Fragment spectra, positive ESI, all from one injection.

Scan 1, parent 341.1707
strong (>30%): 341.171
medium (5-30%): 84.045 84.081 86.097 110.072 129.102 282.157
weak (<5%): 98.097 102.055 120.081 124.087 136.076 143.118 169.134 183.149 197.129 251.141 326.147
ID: Candidate ion formulas, none certain: C16H25N2O6+ 0.87. Top candidate: [M+H]+ of C16H24N2O6. If C16H25N2O6+: peaks explained: 197.129 C10H17N2O2+, 183.149 C10H19N2O+, 169.134 C9H17N2O+, 143.118 C7H15N2O+, 136.076 C8H10NO+, 102.055 C4H8NO2+, 98.097 C6H12N+, 86.097 C5H12N+, 84.081 C5H10N+, 84.045 C4H6NO+. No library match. It comes off at 191 s.

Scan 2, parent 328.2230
strong (>30%): 229.155 [C11H21N2O3+]
medium (5-30%): 84.081 [C5H10N+] 86.097 [C5H12N+] 116.071 [C5H10NO2+] 169.134 [C9H17N2O+] 183.149 [C10H19N2O+] 185.165 [C10H21N2O+] 197.128 [C10H17N2O2+] 211.144 [C11H19N2O2+] 215.139 [C10H19N2O3+] 328.223 [precursor]
weak (<5%): 84.045 98.060 110.072 120.081 129.102 132.102 213.160
ID: [M+H]+ of C16H29N3O4; a weak lead is Ile-Pro-Val, CCC(C)C(N)C(=O)N1CCCC1C(=O)NC(C(=O)O)C(C)C or something close to it. (p = 0.51). It comes off at 194 s.
Ranked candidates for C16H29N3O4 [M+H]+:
CCC(C)C(NC(=O)C1CCCN1C(=O)C(N)C(C)C)C(=O)O, p=0.24
Diprotin B, CC(C)CC(NC(=O)C1CCCN1C(=O)C(N)C(C)C)C(=O)O, p=0.17
Ile-Pro-Val, CCC(C)C(N)C(=O)N1CCCC1C(=O)NC(C(=O)O)C(C)C, p=0.07
other, p=0.52

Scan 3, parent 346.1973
strong (>30%): 86.097 [C5H12N+] 187.108 [C8H15N2O3+] 201.123 [C9H17N2O3+]
medium (5-30%): 84.081 [C5H10N+] 88.040 [C3H6NO2+] 127.087 [C6H11N2O+] 129.102 132.102 [C6H14NO2+] 141.102 [C7H13N2O+] 142.086 [C7H12NO2+] 155.081 [C7H11N2O2+] 156.102 [C8H14NO2+] 169.097 [C8H13N2O2+] 183.113 [C9H15N2O2+] 186.124 [C8H16N3O2+] 215.103 [C9H15N2O4+] 229.118 [C10H17N2O4+] 247.129 [C10H19N2O5+]
ID: [M+H]+ of C15H27N3O6; a weak lead is Leu-Asp-Val, CC(C)CC(N)C(=O)NC(CC(=O)O)C(=O)NC(C(=O)O)C(C)C or something close to it. (p = 0.51). It comes off at 191 s.

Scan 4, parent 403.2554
strong (>30%): 86.097 [C5H12N+] 173.129 [C8H17N2O2+] 201.123 [C9H17N2O3+] 203.139 [C9H19N2O3+]
medium (5-30%): 84.045 [C4H6NO+] 84.081 [C5H10N+] 101.071 [C4H9N2O+] 110.072 [C5H8N3+] 129.102 143.118 [C7H15N2O+] 155.081 [C7H11N2O2+] 157.134 [C8H17N2O+] 185.129 [C9H17N2O2+] 187.108 [C8H15N2O3+] 187.144 [C9H19N2O2+] 189.123 [C8H17N2O3+] 199.180 [C11H23N2O+] 229.155 [C11H21N2O3+]
ID: Ion formula probably C18H35N4O6+. (p = 0.60). It comes off at 166 s.

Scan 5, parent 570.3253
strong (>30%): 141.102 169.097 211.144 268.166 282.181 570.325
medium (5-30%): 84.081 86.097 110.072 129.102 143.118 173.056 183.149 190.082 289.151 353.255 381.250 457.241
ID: Low-mass fragments fit 173.056 C6H9N2O4+, 169.097 C8H13N2O2+, 143.118 C7H15N2O+, 141.102 C7H13N2O+, 110.072 C5H8N3+, 86.097 C5H12N+, 84.081 C5H10N+. Possible markers: 86.097 (leucine or isoleucine immonium). No confident formula. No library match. It comes off at 178 s.

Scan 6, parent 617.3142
strong (>30%): 86.097 [C5H12N+] 129.102 183.113 [C9H15N2O2+] 201.123 [C9H17N2O3+] 229.118 [C10H17N2O4+] 358.161 [C15H24N3O7+]
medium (5-30%): 84.045 [C4H6NO+] 84.081 [C5H10N+] 102.055 [C4H8NO2+] 130.050 [C5H8NO3+] 143.118 [C7H15N2O+] 147.076 [C5H11N2O3+] 171.113 [C8H15N2O2+] 197.129 [C10H17N2O2+] 215.139 [C10H19N2O3+] 245.077 [C9H13N2O6+] 344.145 457.230 [C20H33N4O8+]
ID: Ion formula probably C26H45N6O11+. This spectrum alone may not be enough to confirm it. (p = 0.72). It comes off at 181 s.

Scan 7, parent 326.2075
strong (>30%): 183.149 [C10H19N2O+] 229.155 [C11H21N2O3+] 326.208 [precursor]
medium (5-30%): 84.081 [C5H10N+] 86.097 [C5H12N+] 98.060 [C5H8NO+] 110.072 [C5H8N3+] 116.071 [C5H10NO2+] 120.081 126.055 [C6H8NO2+] 129.102 211.144 [C11H19N2O2+]
weak (<5%): 84.045 136.076 156.077 167.118 180.088 195.113 [C10H15N2O2+]
ID: [M+H]+ of C16H27N3O4; a weak lead is Pro-Pro-Ile, CCC(C)C(NC(=O)C1CCCN1C(=O)C1CCCN1)C(=O)O or something close to it. Likely class: Polypeptides. (p = 0.50). It comes off at 174 s.
Ranked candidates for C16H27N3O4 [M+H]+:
Pro-Ile-Pro, CCC(C)C(NC(=O)C1CCCN1)C(=O)N1CCCC1C(=O)O, p=0.20
Pro-Pro-Ile, CCC(C)C(NC(=O)C1CCCN1C(=O)C1CCCN1)C(=O)O, p=0.11
Pro-Leu-Pro, CC(C)CC(NC(=O)C1CCCN1)C(=O)N1CCCC1C(=O)O, p=0.08
Pro-Pro-Leu, CC(C)CC(NC(=O)C1CCCN1C(=O)C1CCCN1)C(=O)O, p=0.05
other, p=0.56

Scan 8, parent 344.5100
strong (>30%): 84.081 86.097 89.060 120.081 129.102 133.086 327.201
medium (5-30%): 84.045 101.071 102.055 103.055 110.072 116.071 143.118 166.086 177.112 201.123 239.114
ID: Low-mass fragments fit 143.118 C7H15N2O+, 133.086 C6H13O3+, 116.071 C5H10NO2+, 110.072 C5H8N3+, 103.055 C8H7+, 102.055 C4H8NO2+, 101.071 C4H9N2O+, 89.060 C4H9O2+, 86.097 C5H12N+, 84.081 C5H10N+, 84.045 C4H6NO+. Possible markers: 133.086 (polyethylene glycol unit), 110.072 (histidine immonium), 89.060 (polyethylene glycol unit). No confident formula. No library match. It comes off at 190 s.

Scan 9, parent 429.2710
strong (>30%): 86.097 [C5H12N+] 169.134 [C9H17N2O+] 183.149 [C10H19N2O+] 197.129 [C10H17N2O2+] 229.155 [C11H21N2O3+]
medium (5-30%): 84.045 [C4H6NO+] 84.081 [C5H10N+] 116.071 [C5H10NO2+] 129.102 141.102 [C7H13N2O+] 157.134 [C8H17N2O+] 169.097 [C8H13N2O2+] 187.108 [C8H15N2O3+] 203.103 [C8H15N2O4+] 211.144 [C11H19N2O2+] 215.139 [C10H19N2O3+] 227.102 [C10H15N2O4+] 310.212 [C16H28N3O3+]
ID: Ion formula probably C20H37N4O6+. (p = 0.60). It comes off at 175 s.

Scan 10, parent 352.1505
strong (>30%): 84.081 [C5H10N+] 86.097 [C5H12N+] 120.081 143.118 [C7H15N2O+] 159.076 [C6H11N2O3+] 166.086 [C9H12NO2+]
medium (5-30%): 84.045 [C4H6NO+] 87.056 [C3H7N2O+] 88.040 [C3H6NO2+] 110.072 [C5H8N3+] 127.050 [C5H7N2O2+] 129.102 130.086 [C6H12NO2+] 136.076 [C8H10NO+] 141.066 [C6H9N2O2+] 165.055 [C9H9O3+] 182.081 [C9H12NO3+] 187.071 [C7H11N2O4+]
ID: [M+H]+ of C16H21N3O6; a weak lead is Asp-Ala-Phe, CC(NC(=O)C(N)CC(=O)O)C(=O)NC(Cc1ccccc1)C(=O)O or something close to it. Likely class: Polypeptides. (p = 0.61). It comes off at 175 s.
Ranked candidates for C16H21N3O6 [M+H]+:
Asp-Ala-Phe, CC(NC(=O)C(N)CC(=O)O)C(=O)NC(Cc1ccccc1)C(=O)O, p=0.61
other, p=0.39

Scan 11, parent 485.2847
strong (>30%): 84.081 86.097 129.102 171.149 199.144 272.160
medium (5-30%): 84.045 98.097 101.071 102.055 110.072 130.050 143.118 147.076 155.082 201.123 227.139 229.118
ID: Low-mass fragments fit 171.149 C9H19N2O+, 155.082 C7H11N2O2+, 147.076 C5H11N2O3+, 143.118 C7H15N2O+, 130.050 C5H8NO3+, 110.072 C5H8N3+, 102.055 C4H8NO2+, 101.071 C4H9N2O+, 98.097 C6H12N+, 86.097 C5H12N+, 84.081 C5H10N+, 84.045 C4H6NO+. Possible markers: 110.072 (histidine immonium), 86.097 (leucine or isoleucine immonium), 84.081 (lysine or pipecolate immonium). Candidate ion formulas, none certain: C24H41N2O8+ 0.37. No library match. It comes off at 195 s.

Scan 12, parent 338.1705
strong (>30%): 120.081 145.097 [C6H13N2O2+] 166.086 [C9H12NO2+] 173.092 [C7H13N2O3+]
medium (5-30%): 84.045 [C4H6NO+] 84.081 [C5H10N+] 86.097 [C5H12N+] 100.076 [C5H10NO+] 101.071 [C4H9N2O+] 110.072 [C5H8N3+] 127.087 [C6H11N2O+] 129.102 237.122
weak (<5%): 83.061 102.055 136.076 239.113 257.124
ID: [M+H]+ of C16H23N3O5; a weak lead is Thr-Ala-Phe, CC(NC(=O)C(N)C(C)O)C(=O)NC(Cc1ccccc1)C(=O)O or something close to it. (p = 0.52). It comes off at 171 s.
Ranked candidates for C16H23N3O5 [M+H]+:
Thr-Ala-Phe, CC(NC(=O)C(N)C(C)O)C(=O)NC(Cc1ccccc1)C(=O)O, p=0.27
Ala-Thr-Phe, CC(N)C(=O)NC(C(=O)NC(Cc1ccccc1)C(=O)O)C(C)O, p=0.05
other, p=0.68

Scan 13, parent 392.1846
strong (>30%): 86.097 [C5H12N+] 104.053 [C4H10NS+] 150.058 [C5H12NO2S+] 197.129 [C10H17N2O2+] 215.139 [C10H19N2O3+]
medium (5-30%): 84.045 [C4H6NO+] 84.081 [C5H10N+] 102.055 [C4H8NO2+] 110.072 [C5H8N3+] 120.081 129.066 [C5H9N2O2+] 129.102 133.032 [C5H9O2S+] 183.149 [C10H19N2O+] 199.108 [C9H15N2O3+] 225.123 [C11H17N2O3+] 243.134 [C11H19N2O4+] 279.134 [C14H19N2O4+]
ID: [M+H]+ of C16H29N3O6S; a weak lead is Glu-Leu-Met, CSCCC(NC(=O)C(CC(C)C)NC(=O)C(N)CCC(=O)O)C(=O)O or something close to it. Likely class: Polypeptides. (p = 0.52). It comes off at 197 s.
Ranked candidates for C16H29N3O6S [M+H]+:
Glu-Leu-Met, CSCCC(NC(=O)C(CC(C)C)NC(=O)C(N)CCC(=O)O)C(=O)O, p=0.41
other, p=0.59

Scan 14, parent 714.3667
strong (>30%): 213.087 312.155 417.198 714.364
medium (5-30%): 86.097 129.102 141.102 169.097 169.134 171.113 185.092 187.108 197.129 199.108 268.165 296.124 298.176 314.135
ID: Low-mass fragments fit 171.113 C8H15N2O2+, 169.134 C9H17N2O+, 169.097 C8H13N2O2+, 141.102 C7H13N2O+, 86.097 C5H12N+. Possible markers: 86.097 (leucine or isoleucine immonium). No confident formula. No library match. It comes off at 192 s.

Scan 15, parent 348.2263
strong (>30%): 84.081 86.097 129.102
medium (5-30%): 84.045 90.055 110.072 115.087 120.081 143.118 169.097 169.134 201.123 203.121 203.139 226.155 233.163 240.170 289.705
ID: Low-mass fragments fit 169.134 C9H17N2O+, 169.097 C8H13N2O2+, 143.118 C7H15N2O+, 115.087 C5H11N2O+, 110.072 C5H8N3+, 90.055 C3H8NO2+, 86.097 C5H12N+, 84.081 C5H10N+, 84.045 C4H6NO+. Possible markers: 110.072 (histidine immonium), 86.097 (leucine or isoleucine immonium), 84.081 (lysine or pipecolate immonium). No confident formula. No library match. It comes off at 196 s.

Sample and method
Species named by the depositors: Lingulodinium
Acquired on: Q Exactive
Setting: coastal pier, red tide bloom
Method: positive mode
Material: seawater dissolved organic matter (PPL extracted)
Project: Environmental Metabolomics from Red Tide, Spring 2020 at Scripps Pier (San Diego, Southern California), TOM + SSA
